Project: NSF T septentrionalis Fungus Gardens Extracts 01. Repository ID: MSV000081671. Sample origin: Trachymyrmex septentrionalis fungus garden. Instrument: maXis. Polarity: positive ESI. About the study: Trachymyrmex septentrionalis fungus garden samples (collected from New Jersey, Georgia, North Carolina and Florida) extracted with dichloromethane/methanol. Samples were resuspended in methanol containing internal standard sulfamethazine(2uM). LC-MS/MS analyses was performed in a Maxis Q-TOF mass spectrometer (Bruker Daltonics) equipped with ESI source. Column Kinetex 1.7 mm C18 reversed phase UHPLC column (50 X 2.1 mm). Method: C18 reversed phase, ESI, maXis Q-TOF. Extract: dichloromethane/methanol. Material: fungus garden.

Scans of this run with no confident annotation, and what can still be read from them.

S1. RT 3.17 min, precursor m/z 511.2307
**++++ (above 70% of base peak)** 267.110 [C14H16N2NaO2+]
**++ (10-30%)** 268.114 270.144 [C12H20N3O4+] 462.999 302.072 319.098 [C20H15O4+] 277.086 [C18H13O3+] 330.970 227.137 [C9H20N2NaO3+]
**+ (below 10%)** 268.997 269.084 315.150 [C21H19N2O+] 424.920 454.942 251.171 [C9H23N4O4+] 288.112 [C18H14N3O+] 339.222 362.136 [C20H21NNaO4+] 372.105 280.957 397.149 311.149
Annotation: Tentative composition C28H32N4NaO4+. Another ion of the same compound would help confirm this. Estimated probability 0.88.

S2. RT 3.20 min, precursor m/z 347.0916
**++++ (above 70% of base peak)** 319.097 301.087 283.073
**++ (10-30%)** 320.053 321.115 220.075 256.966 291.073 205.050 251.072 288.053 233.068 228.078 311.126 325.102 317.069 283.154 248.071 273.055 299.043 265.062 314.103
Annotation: Tentative composition C21H15O5+. This scan alone may not settle the call.

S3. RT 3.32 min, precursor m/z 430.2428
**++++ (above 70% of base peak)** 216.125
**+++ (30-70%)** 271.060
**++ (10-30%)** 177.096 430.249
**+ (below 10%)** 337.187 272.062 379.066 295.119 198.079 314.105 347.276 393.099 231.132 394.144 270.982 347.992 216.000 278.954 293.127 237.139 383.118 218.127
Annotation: Tentative composition C21H36NO8+. This scan alone may not settle the call. Much of the strong signal is not assigned to this ion.

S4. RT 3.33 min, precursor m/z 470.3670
**++++ (above 70% of base peak)** 453.344 [C24H45N4O4+ (NH3 lost)]
**+++ (30-70%)** 435.332 [C24H43N4O3+ (H2O + NH3 lost)] 210.150
**++ (10-30%)** 326.279 [C18H36N3O2+] 209.169 336.227 335.245 [C20H33NO3+•]
**+ (below 10%)** 436.335 227.191 454.353 185.091 [C8H13N2O3+] 337.240 246.145 [C10H20N3O4+] 179.088 399.054 239.983 173.070 429.263 303.000 437.349 182.148 228.155
Annotation: Ion C24H48N5O4+, likely [M+NH4]+ of C24H44N4O4; structure open. Estimated probability 0.85.
Candidates for C24H44N4O4 [M+NH4]+, with the chance of each: O=C1CCCCC(=O)NCCCCCCNC(=O)CCCCC(=O)NCCCCCCN1 (0.45); O=C1CCCCCNC(=O)CCCCCNC(=O)CCCCCNC(=O)CCCCCN1 (0.05); something else (0.50)

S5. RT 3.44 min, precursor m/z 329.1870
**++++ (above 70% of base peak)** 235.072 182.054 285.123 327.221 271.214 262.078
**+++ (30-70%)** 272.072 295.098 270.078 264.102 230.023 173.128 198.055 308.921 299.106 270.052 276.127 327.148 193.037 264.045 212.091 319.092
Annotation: Tentative composition C19H25N2O3+. This scan alone may not settle the call. Much of the strong signal is not assigned to this ion.

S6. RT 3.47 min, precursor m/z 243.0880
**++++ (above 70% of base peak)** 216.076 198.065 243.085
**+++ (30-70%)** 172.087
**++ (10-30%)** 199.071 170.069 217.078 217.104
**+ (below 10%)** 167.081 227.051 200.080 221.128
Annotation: Losses from the precursor: HCN to 216.076. Candidate ion formulas, none certain: C12H11N4O2+ (score 0.28, explains 54%). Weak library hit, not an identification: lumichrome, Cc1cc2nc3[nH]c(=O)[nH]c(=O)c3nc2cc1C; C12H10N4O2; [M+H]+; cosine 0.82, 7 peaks.

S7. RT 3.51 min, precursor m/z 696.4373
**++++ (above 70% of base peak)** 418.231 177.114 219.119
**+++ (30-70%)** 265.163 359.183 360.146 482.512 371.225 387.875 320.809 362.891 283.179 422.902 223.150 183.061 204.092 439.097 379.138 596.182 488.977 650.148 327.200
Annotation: Tentative composition C30H66NO16+. This scan alone may not settle the call. Much of the strong signal is not assigned to this ion.

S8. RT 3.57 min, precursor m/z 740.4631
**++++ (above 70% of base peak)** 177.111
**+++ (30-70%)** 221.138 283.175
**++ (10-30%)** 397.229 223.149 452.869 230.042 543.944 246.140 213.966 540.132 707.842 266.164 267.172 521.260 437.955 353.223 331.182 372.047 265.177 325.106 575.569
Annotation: Tentative composition C32H70NO17+. This scan alone may not settle the call.

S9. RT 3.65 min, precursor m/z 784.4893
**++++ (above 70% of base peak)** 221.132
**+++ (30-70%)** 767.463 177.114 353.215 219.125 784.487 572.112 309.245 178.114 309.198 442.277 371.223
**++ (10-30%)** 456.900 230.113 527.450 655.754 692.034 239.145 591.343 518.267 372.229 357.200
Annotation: Tentative composition C34H74NO18+. This scan alone may not settle the call.

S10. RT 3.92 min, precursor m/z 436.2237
**++++ (above 70% of base peak)** 306.113 [C19H16NO3+]
**+++ (30-70%)** 278.081 [C17H12NO3+] 436.219 [C25H30N3O4+ (precursor)]
**++ (10-30%)** 377.187 [C23H25N2O3+ (C2H5NO lost)] 279.090 [C17H13NO3+•] 307.115
**+ (below 10%)** 343.143 [C22H19N2O2+ (C3H11NO2 lost)] 250.085 [C16H12NO2+] 251.090 378.188 195.088 258.143 305.099 238.087 379.211 164.981 177.080 217.108 344.090 199.033 321.003 362.143
Annotation: Tentative composition C25H30N3O4+. This scan alone may not settle the call. Estimated probability 0.73.

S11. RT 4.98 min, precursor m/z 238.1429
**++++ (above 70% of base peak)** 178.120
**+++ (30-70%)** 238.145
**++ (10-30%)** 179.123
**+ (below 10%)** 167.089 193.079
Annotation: Tentative composition C13H20NO3+. This scan alone may not settle the call. Much of the strong signal is not assigned to this ion.

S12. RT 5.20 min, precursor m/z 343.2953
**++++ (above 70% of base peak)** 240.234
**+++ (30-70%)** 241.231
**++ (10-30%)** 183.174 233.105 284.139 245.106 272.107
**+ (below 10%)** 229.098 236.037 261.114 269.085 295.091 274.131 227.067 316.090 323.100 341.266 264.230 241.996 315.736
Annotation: Ion formula C19H39N2O3+; adduct and structure open.

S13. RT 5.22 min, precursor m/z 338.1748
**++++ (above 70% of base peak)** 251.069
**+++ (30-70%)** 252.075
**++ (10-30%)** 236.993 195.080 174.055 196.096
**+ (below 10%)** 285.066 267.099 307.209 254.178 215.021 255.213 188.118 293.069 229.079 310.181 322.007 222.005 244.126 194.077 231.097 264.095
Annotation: Tentative composition C21H24NO3+.

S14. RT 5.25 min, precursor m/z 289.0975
**++++ (above 70% of base peak)** 218.097 [C16H12N+ (C2HNO2 lost)] 243.092 [C17H11N2+ (CH2O2 lost)]
**+++ (30-70%)** 217.090 271.086 [C18H11N2O+ (H2O lost)]
**++ (10-30%)** 224.239 289.095 [C18H13N2O2+ (precursor)] 261.100 244.092 189.065 [C10H9N2O2+] 242.083 [C17H10N2+•] 191.085 [C15H11+ (C3H2N2O2 lost)] 216.086 233.104 272.088 201.009
**+ (below 10%)** 232.097 171.051 214.072 250.034 242.246 230.015 225.236
Annotation: Ion C18H13N2O2+, likely [M+H]+ of C18H12N2O2; structure open. Estimated probability 0.72.

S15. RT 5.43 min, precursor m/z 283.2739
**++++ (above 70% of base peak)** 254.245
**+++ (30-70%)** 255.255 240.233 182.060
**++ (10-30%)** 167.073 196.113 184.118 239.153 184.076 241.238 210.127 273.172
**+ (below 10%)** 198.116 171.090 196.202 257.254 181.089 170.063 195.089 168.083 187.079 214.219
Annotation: Ion formula C17H35N2O+; adduct and structure open. This scan alone may not settle the call.

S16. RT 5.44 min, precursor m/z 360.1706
**++++ (above 70% of base peak)** 287.082 [C18H11N2O2+ (C4H11N lost)]
**++ (10-30%)** 259.085 [C17H11N2O+] 288.090 [C18H12N2O2+•]
**+ (below 10%)** 237.144 278.008 329.014 286.014 239.105 306.100 195.086 326.122 315.053 343.059 358.133 331.213 257.203 232.093 335.156 221.056 289.086 235.091 340.222
Annotation: Tentative composition C22H22N3O2+. Estimated probability 0.58.

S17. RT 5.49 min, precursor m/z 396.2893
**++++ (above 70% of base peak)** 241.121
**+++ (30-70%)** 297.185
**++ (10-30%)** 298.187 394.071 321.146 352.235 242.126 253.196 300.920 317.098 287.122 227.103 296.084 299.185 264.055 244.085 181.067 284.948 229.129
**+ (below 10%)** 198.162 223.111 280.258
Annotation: Ion formula C26H38NO2+; adduct and structure open.

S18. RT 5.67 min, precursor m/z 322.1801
**++++ (above 70% of base peak)** 322.179 [C21H24NO2+ (precursor)]
**++ (10-30%)** 252.101 [C16H14NO2+ (C5H10 lost)] 207.080 [C15H11O+]
**+ (below 10%)** 209.095 [C15H13O+] 188.069 251.096 294.183 174.054 208.085 248.106 [C17H14NO+ (C4H10O lost)] 189.077 224.105 220.189 237.088 236.112 210.099 178.079 235.076 [C16H11O2+ (C5H13N lost)] 197.093 234.095 216.135 238.111
Annotation: Tentative composition C21H24NO2+. Estimated probability 0.84.

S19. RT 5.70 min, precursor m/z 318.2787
**++++ (above 70% of base peak)** 219.174 [C15H23O+ (C6H13N lost)]
**++ (10-30%)** 220.178 203.144
**+ (below 10%)** 261.105 270.032 215.100 304.041 219.212 281.188 227.062 264.074 194.008 256.090 287.988 271.110 316.205 298.173 243.008
Annotation: Ion formula C21H36NO+; adduct and structure open. This scan alone may not settle the call. Estimated probability 0.94.

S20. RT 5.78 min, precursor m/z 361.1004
**++++ (above 70% of base peak)** 343.090 [C21H15N2OS+ (H2O lost)]
**+++ (30-70%)** 328.066 [C20H12N2OS+•]
**++ (10-30%)** 344.091 346.079
**+ (below 10%)** 314.088 288.048 [C18H10NOS+ (C3H7NO lost)] 329.070 345.099 282.080 282.113 295.086 [C20H11N2O+ (CH6OS lost)] 361.101 [C21H17N2O2S+ (precursor)] 342.086 325.081 327.058 347.077 330.062 283.116 284.108
Annotation: Ion C21H17N2O2S+, likely [M+H]+ of C21H16N2O2S; structure open. Estimated probability 0.76.

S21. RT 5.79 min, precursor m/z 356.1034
**++++ (above 70% of base peak)** 310.096 [C20H12N3O+ (CH2O2 lost)]
**++ (10-30%)** 282.103 [C19H12N3+ (C2H2O3 lost)] 356.102 [C21H14N3O3+ (precursor)] 311.109 328.110 285.091 [C20H13O2+ (CHN3O lost)]
**+ (below 10%)** 211.149 224.857 230.069 283.105 229.061 [C12H9N2O3+] 255.098 348.773 267.158 245.106 311.078 329.116 341.129 321.219 329.203 283.924 291.074
Annotation: Ion C21H14N3O3+, likely [M+H]+ of C21H13N3O3; structure open. This scan alone may not settle the call. Estimated probability 0.89.
Candidates for C21H13N3O3 [M+H]+, with the chance of each: Pityriacitrin B, O=C(O)c1cc2c([nH]c3ccccc32)c(C(=O)c2c[nH]c3ccccc23)n1 (0.35); O=C(O)c1cc2c([nH]c3ccccc32)c(=O)c(-c2c[nH]c3ccccc23)n1 (0.08); something else (0.57)

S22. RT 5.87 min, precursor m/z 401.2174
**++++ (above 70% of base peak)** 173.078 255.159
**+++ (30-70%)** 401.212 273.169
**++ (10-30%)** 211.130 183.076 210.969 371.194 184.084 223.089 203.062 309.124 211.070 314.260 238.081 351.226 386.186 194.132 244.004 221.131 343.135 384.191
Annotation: Tentative composition C20H33O8+. Another ion of the same compound would help confirm this. Much of the strong signal is not assigned to this ion.
